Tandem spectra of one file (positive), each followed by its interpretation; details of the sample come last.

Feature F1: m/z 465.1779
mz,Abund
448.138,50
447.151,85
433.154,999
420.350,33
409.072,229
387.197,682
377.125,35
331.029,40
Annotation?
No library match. Candidate ion formulas, none certain: C29H25N2O4+ (42% of fragment height). Neutral losses: CH4O to 433.154. RT 14.7 min.

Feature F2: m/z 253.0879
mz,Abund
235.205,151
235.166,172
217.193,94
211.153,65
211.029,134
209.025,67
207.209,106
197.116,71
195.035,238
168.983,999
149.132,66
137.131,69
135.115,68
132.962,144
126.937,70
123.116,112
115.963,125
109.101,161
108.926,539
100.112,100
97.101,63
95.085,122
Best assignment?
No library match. No formula scored well. Small ions: 149.132 C11H17+, 123.116 C9H15+, 109.101 C8H13+, 97.101 C7H13+, 95.085 C7H11+. RT 15.0 min.

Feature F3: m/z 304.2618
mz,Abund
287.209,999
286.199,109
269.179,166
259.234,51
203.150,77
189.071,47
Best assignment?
The ion is C20H34NO+. A better scan would help confirm this. Some main peaks are unassigned, so the spectrum may be mixed. RT 18.0 min.

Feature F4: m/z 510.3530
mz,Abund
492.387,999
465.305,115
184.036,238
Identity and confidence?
Ion formula probably C25H53NO7P+. Some main peaks are unassigned, so the spectrum may be mixed. RT 18.6 min.

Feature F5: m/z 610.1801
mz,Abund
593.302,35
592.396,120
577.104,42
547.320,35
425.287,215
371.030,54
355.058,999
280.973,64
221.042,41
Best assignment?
Likely siloxane background ion. A better scan would help confirm this. RT 19.0 min.

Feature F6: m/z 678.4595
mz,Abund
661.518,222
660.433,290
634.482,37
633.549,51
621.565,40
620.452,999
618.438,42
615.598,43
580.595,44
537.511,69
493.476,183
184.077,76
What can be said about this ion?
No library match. Candidate ion formulas, none certain: C35H70NO7P2+ (46% of fragment height). RT 19.4 min.

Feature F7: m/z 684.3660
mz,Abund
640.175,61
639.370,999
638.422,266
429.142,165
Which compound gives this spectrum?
Likely siloxane background ion. A better scan would help confirm this. RT 19.5 min.

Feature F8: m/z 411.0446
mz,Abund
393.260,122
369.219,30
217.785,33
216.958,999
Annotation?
Likely inorganic or metal-containing ion. A better scan would help confirm this. RT 23.3 min.

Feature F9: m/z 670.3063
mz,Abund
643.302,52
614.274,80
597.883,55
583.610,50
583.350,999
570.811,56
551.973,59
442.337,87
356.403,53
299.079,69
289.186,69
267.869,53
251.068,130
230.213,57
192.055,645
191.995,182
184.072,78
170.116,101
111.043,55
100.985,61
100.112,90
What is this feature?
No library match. No formula scored well. Small ions: 111.043 C6H7O2+, 100.112 C6H14N+. RT 24.1 min.

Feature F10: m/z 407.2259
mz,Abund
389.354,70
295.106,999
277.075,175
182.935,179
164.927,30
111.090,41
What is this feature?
The ion is C20H39O4S2+. A better scan would help confirm this. RT 25.5 min.

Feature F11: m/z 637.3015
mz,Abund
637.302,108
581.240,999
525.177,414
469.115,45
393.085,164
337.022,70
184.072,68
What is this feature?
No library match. Candidate ion formulas, none certain: C28H46N4NaO11+ (100% of fragment height). Neutral losses: C4H8 to 581.240. RT 25.5 min.

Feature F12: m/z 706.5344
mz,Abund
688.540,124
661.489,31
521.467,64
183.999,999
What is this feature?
Ion formula probably C38H77NO8P+. Likely class: Glycerophospholipids. RT 25.8 min.
Peaks: 183.999 = C3H7NO6P+; 521.467 = C30H66O4P+

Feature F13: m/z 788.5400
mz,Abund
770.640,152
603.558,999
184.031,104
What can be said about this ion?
Ion formula probably C42H79NO10P+. Likely class: Glycerophospholipids. RT 26.3 min.

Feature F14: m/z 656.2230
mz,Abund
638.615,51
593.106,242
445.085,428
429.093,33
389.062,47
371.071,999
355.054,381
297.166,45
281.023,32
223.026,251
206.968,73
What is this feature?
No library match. Candidate ion formulas, none certain: C32H38N3O10S+ (73% of fragment height). RT 27.5 min.

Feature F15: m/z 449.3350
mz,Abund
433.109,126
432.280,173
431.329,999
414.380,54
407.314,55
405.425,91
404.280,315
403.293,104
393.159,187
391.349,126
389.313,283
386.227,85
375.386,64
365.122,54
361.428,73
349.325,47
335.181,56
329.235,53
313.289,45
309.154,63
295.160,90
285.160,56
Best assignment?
Ion formula probably C26H45N2O4+. RT 28.5 min.

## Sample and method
Sample origin: Mus musculus
MS platform: LTQ Orbitrap Velos Pro
Time: 1 days
Method: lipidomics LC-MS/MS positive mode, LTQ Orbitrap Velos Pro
Material: lung
Study: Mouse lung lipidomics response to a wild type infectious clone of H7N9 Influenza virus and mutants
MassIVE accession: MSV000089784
